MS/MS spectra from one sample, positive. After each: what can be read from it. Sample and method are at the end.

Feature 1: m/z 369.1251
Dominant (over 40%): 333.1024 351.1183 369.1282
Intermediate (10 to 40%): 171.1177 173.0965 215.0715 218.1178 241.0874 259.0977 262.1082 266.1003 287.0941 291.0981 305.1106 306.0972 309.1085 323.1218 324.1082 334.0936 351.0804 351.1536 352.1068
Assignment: Not annotated. Retention 104 s.

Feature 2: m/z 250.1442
Dominant (over 40%): 250.1443 [C14H20NO3+ (precursor)]
Minor (up to 10%): 98.0603 [C5H8NO+] 114.0551 [C5H8NO2+] 126.0551 [C6H8NO2+] 140.0712 [C7H10NO2+] 176.1070 [C11H14NO+ (C3H6O2 lost)] 178.0869 [C10H12NO2+ (C4H8O lost)] 186.0915 [C12H12NO+ (C2H8O2 lost)] 190.0861 [C11H12NO2+ (C3H8O lost)] 190.1217 [C12H16NO+ (C2H4O2 lost)] 200.0712 200.0916 204.1019 [C12H14NO2+ (C2H6O lost)] 204.1389 [C13H18NO+ (CH2O2 lost)] 206.1179 [C12H16NO2+ (C2H4O lost)] 218.0820 218.1019 232.0970 232.1343
Assignment: Ion formula C14H20NO3+; adduct and structure open. Retention 100 s.

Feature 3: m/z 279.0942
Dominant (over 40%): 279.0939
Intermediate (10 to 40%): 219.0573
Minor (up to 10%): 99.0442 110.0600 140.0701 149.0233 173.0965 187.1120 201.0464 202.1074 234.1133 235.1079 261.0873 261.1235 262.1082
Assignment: Best ion formula, uncertain: C18H16OP+. Retention 100 s.

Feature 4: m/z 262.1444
Dominant (over 40%): 262.1444 [C15H20NO3+ (precursor)]
Minor (up to 10%): 88.1093 120.8995 146.0960 [C10H12N+] 172.1125 [C12H14N+ (C3H6O3 lost)] 200.1427 [C14H18N+ (CH2O3 lost)] 202.0857 [C12H12NO2+ (C3H8O lost)] 216.1033 218.1174 [C13H16NO2+ (C2H4O lost)] 234.1144 234.7752 244.0962 244.1337 [C15H18NO2+ (H2O lost)]
Assignment: Ion formula C15H20NO3+; adduct and structure open. This scan alone may not settle the call. Retention 104 s.

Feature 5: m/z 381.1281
Dominant (over 40%): 363.1183 [C17H19N2O7+ (H2O lost)] 381.1278 [C17H21N2O8+ (precursor)]
Intermediate (10 to 40%): 317.1093 [C13H19NO8+•] 318.0992 335.1216 345.1050 363.0735 364.1065
Minor (up to 10%): 173.0954 [C12H13O+] 229.0858 [C14H13O3+] 246.1117 [C14H16NO3+] 271.1010 273.1234 [C15H17N2O3+] 275.1015 299.0948 299.1299 319.1289 [C16H19N2O5+ (CH2O3 lost)] 321.1080 [C15H17N2O6+ (C2H4O2 lost)] 336.1109 337.1406 [C16H21N2O6+ (CO2 lost)] 363.1549 364.1503
Assignment: Best ion formula, uncertain: C17H21N2O8+. This scan alone may not settle the call. Retention 109 s.

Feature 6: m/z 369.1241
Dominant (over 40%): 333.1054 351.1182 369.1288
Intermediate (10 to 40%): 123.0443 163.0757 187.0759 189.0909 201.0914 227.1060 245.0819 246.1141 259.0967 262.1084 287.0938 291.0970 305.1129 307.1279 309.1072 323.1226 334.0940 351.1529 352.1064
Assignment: Likely metal adduct ion. Retention 110 s.

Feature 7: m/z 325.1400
Dominant (over 40%): 325.1411 [C15H21N2O6+ (precursor)]
Intermediate (10 to 40%): 289.1188 [C15H17N2O4+ (2 H2O lost)] 307.0917 307.1295 [C15H19N2O5+ (H2O lost)] 308.1160
Minor (up to 10%): 110.0601 [C6H8NO+] 124.0761 [C7H10NO+] 140.0708 [C7H10NO2+] 147.0812 [C10H11O+] 168.0660 [C8H10NO3+] 175.0758 [C11H11O2+] 209.1171 [C12H17O3+] 220.0975 [C12H14NO3+] 237.1123 [C13H17O4+ (C2H4N2O2 lost)] 251.1032 [C12H15N2O4+ (C3H6O2 lost)] 261.1232 [C14H17N2O3+ (CH2O2 + H2O lost)] 262.1076 [C14H16NO4+ (CH5NO2 lost)] 263.1407 265.1187 [C13H17N2O4+ (C2H4O2 lost)] 279.0959 279.1332 [C14H19N2O4+ (CH2O2 lost)] 308.0766
Assignment: Ion C15H21N2O6+, likely [M+H]+ of C15H20N2O6; structure open. Retention 106 s.

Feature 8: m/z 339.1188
Dominant (over 40%): 321.1078 [C15H17N2O6+ (H2O lost)] 339.1173 [C15H19N2O7+ (precursor)]
Intermediate (10 to 40%): 187.1117 [C13H15O+] 201.0911 [C13H13O2+] 275.1017 [C14H15N2O4+ (CH2O2 + H2O lost)] 277.1190 [C14H17N2O4+ (CH2O3 lost)] 293.1124 [C14H17N2O5+ (CH2O2 lost)] 303.0961 321.1443 322.0922 [C15H16NO7+ (NH3 lost)] 322.1315
Minor (up to 10%): 149.0601 [C9H9O2+] 161.0967 [C11H13O+] 175.0757 [C11H11O2+] 187.0753 [C12H11O2+] 189.0908 [C12H13O2+] 205.0853 [C12H13O3+] 232.0975 [C13H14NO3+] 251.1027 [C12H15N2O4+ (C3H4O3 lost)] 258.0768 [C14H12NO4+ (CH7NO3 lost)] 289.0827 [C14H13N2O5+ (CH6O2 lost)] 294.0959
Assignment: Best ion formula, uncertain: C15H19N2O7+. Retention 108 s.

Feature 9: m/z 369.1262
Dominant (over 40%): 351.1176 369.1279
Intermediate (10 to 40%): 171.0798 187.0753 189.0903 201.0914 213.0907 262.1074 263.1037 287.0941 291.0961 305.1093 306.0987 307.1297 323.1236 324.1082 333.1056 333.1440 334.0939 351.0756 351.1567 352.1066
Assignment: Mass differences fit 2 H2O to 333.1056, CH2O2 + H2O to 305.1093. Tentative formulas, best first: C14H22N2NaO8+ (48% of fragment height). If right, neutral C14H22N2O8, [M+Na]+. If C14H22N2NaO8+: main product ions: 351.1176 C14H20N2NaO7+, 291.0961 C12H16N2NaO5+, 263.1037 C13H15N2O4+, 201.0914 C13H13O2+, 189.0903 C12H13O2+, 187.0753 C12H11O2+, 171.0798 C12H11O+. Retention 110 s.

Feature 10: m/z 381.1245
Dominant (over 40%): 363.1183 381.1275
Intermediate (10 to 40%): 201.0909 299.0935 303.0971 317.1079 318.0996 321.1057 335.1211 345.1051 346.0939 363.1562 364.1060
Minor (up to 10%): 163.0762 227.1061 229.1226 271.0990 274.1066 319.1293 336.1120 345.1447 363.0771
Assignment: Mass differences fit CH2O2 + H2O to 317.1079. Retention 111 s.

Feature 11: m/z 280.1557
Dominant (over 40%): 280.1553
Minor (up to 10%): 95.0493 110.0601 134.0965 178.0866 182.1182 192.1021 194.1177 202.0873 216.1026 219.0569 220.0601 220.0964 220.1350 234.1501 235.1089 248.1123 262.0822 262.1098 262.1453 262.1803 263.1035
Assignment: Best ion formula, uncertain: C15H22NO4+. Retention 101 s.

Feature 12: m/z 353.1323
Dominant (over 40%): 335.1240 [C16H19N2O6+ (H2O lost)] 353.1345 [C16H21N2O7+ (precursor)]
Intermediate (10 to 40%): 289.1181 [C15H17N2O4+ (CH2O2 + H2O lost)] 291.1351 [C15H19N2O4+ (CH2O3 lost)] 293.1123 [C14H17N2O5+ (C2H4O2 lost)] 307.1275 317.1113 335.0871 336.1120
Minor (up to 10%): 138.0557 [C7H8NO2+] 154.0499 [C7H8NO3+] 201.0903 [C13H13O2+] 204.1029 [C12H14NO2+] 229.0861 [C14H13O3+] 232.0979 261.0791 273.1220 290.1005 307.0896 318.0970 [C16H16NO6+ (H2O + NH3 lost)] 335.1620 336.1551
Assignment: Best ion formula, uncertain: C16H21N2O7+. Retention 106 s.

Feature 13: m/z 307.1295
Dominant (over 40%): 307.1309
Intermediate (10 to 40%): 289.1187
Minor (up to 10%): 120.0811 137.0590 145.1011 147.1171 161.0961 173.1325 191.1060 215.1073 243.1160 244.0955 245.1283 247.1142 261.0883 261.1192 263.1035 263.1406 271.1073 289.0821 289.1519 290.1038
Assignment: Mass differences fit NH3 to 290.1038, H2O to 289.1187, CO2 to 263.1406, C2H6O to 261.0883. Tentative formulas, best first: C15H19N2O5+ (53% of fragment height). If right, neutral C15H18N2O5, [M+H]+. If C15H19N2O5+: peaks explained: 289.1187 C15H17N2O4+, 271.1073 C15H15N2O3+, 263.1035 C13H15N2O4+, 245.1283 C14H17N2O2+, 215.1073 C14H15O2+, 191.1060 C12H15O2+, 173.1325 C13H17+, 161.0961 C11H13O+, 147.1171 C11H15+, 145.1011 C11H13+, 137.0590 C8H9O2+, 120.0811 C8H10N+. Retention 106 s.

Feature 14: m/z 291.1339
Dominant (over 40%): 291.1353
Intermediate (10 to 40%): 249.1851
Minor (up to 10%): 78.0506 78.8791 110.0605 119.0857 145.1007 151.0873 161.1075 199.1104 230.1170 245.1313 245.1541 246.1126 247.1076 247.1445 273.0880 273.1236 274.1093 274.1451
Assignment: Best ion formula, uncertain: C15H19N2O4+. Retention 105 s.

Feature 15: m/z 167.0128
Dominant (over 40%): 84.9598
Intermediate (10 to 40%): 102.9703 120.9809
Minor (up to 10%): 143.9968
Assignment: Likely inorganic or metal-containing ion. Retention 99 s.

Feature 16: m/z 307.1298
Dominant (over 40%): 307.1302 [C15H19N2O5+ (precursor)]
Intermediate (10 to 40%): 289.1188 [C15H17N2O4+ (H2O lost)]
Minor (up to 10%): 83.0493 [C5H7O+] 95.0492 [C6H7O+] 133.1012 [C10H13+] 145.1011 [C11H13+] 151.1109 [C10H15O+] 152.0712 [C8H10NO2+] 159.0810 [C11H11O+] 190.0867 [C11H12NO2+] 202.0866 [C12H12NO2+] 245.0930 [C13H13N2O3+ (C2H6O2 lost)] 245.1294 [C14H17N2O2+ (CH2O3 lost)] 247.1052 248.1289 [C14H18NO3+ (CHNO2 lost)] 261.1241 [C14H17N2O3+ (CH2O2 lost)] 271.1063 279.1338 [C14H19N2O4+ (CO lost)] 289.0821 289.1541 290.1025 [C15H16NO5+ (NH3 lost)] 290.1443
Assignment: Best ion formula, uncertain: C15H19N2O5+. This scan alone may not settle the call. Retention 100 s.

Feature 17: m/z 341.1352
Dominant (over 40%): 323.1240 [C15H19N2O6+ (H2O lost)] 341.1355 [C15H21N2O7+ (precursor)]
Intermediate (10 to 40%): 119.0856 [C9H11+] 165.0536 189.0906 [C12H13O2+] 192.0650 [C10H10NO3+] 234.1121 [C13H16NO3+] 277.1162 278.1010 295.1298 [C14H19N2O5+ (CH2O2 lost)] 305.1097 306.0974 [C15H16NO6+ (H2O + NH3 lost)] 323.0853 323.1619 323.2529 324.1111
Minor (up to 10%): 216.1016 [C13H14NO2+] 222.0769 [C11H12NO4+] 263.1005 277.0715 [C14H13O6+ (CH8N2O lost)] 281.1112 324.0743
Assignment: Best ion formula, uncertain: C15H21N2O7+. Another ion of the same compound would help confirm this. Retention 101 s.

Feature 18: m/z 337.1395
Dominant (over 40%): 337.1405 [C16H21N2O6+ (precursor)]
Intermediate (10 to 40%): 319.1286 [C16H19N2O5+ (H2O lost)]
Minor (up to 10%): 95.0492 [C6H7O+] 110.0602 [C6H8NO+] 126.0556 [C6H8NO2+] 145.1013 [C11H13+] 152.0709 [C8H10NO2+] 175.0750 [C11H11O2+] 175.1119 [C12H15O+] 189.0552 [C11H9O3+] 227.1056 231.1001 274.1080 [C15H16NO4+ (CH5NO2 lost)] 275.1508 277.1159 291.0973 [C14H15N2O5+ (C2H6O lost)] 291.1332 [C15H19N2O4+ (CH2O2 lost)] 293.1494 [C15H21N2O4+ (CO2 lost)] 301.1143 319.0906 319.1664 320.1197
Assignment: Best ion formula, uncertain: C16H21N2O6+. Retention 108 s.

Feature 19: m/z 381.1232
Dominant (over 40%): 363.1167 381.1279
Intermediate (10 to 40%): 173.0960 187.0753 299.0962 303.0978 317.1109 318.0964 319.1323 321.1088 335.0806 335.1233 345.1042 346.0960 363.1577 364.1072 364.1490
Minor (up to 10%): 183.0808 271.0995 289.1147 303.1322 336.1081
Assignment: Mass differences fit C2H6O to 335.0806. Retention 99 s.

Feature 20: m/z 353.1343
Dominant (over 40%): 335.1235 [C16H19N2O6+ (H2O lost)] 353.1343 [C16H21N2O7+ (precursor)]
Intermediate (10 to 40%): 289.1170 317.1118 335.0854 336.1122
Minor (up to 10%): 138.0919 [C8H12NO+] 173.0965 [C12H13O+] 175.0754 [C11H11O2+] 185.0964 [C13H13O+] 202.0856 [C12H12NO2+] 229.0855 [C14H13O3+] 243.1377 248.0914 [C13H14NO4+] 275.1059 290.1035 291.1344 [C15H19N2O4+ (CH2O3 lost)] 293.1136 [C14H17N2O5+ (C2H4O2 lost)] 307.0864 307.1262 318.0984 [C16H16NO6+ (H2O + NH3 lost)] 335.1621
Assignment: Best ion formula, uncertain: C16H21N2O7+. Retention 105 s.

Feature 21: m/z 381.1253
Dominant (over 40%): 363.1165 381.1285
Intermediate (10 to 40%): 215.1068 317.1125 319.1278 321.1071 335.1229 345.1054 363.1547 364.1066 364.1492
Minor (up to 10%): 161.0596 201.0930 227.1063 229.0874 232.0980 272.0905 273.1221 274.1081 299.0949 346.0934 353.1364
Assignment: Mass differences fit 2 H2O to 345.1054. Retention 107 s.

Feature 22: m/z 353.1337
Dominant (over 40%): 335.1241 [C16H19N2O6+ (H2O lost)] 353.1342 [C16H21N2O7+ (precursor)]
Intermediate (10 to 40%): 289.1166 [C12H19NO7+•] 307.1294 [C15H19N2O5+ (CH2O2 lost)] 317.1146 335.0856 335.1635
Minor (up to 10%): 175.1129 202.0873 229.0854 [C14H13O3+] 230.1180 [C14H16NO2+] 246.1118 [C14H16NO3+] 248.0921 [C13H14NO4+] 271.0979 290.1026 [C15H16NO5+ (CH5NO2 lost)] 291.1337 [C15H19N2O4+ (CH2O3 lost)] 293.1136 [C14H17N2O5+ (C2H4O2 lost)] 307.0899 308.1145 309.1447 [C15H21N2O5+ (CO2 lost)] 318.1012 336.1107
Assignment: Best ion formula, uncertain: C16H21N2O7+. Retention 111 s.

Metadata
Source given for the study: environmental samples
Instrument: Q Exactive
Extract: solid phase extraction (PPL), methanol
Material: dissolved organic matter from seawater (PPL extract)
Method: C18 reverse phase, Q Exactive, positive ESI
Setting: Station M
Data set: Lab ETNP 2017 and 2018
Keywords: DOM, marine metabolomes
